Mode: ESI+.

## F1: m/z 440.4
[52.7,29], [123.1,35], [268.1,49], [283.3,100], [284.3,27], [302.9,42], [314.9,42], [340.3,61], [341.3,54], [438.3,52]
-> Best ion formula, uncertain: C27H54NO3+. The call may need more than this one scan. It comes off at 407 s.

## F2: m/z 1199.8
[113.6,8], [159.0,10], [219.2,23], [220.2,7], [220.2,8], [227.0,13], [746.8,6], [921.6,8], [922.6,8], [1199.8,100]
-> Best ion formula, uncertain: C73H108NaO12+. The call may need more than this one scan. It comes off at 511 s.

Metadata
Organism listed for the study: Actinomyces
Acquired on: maXis
Study: ICBG Stuffs Upload
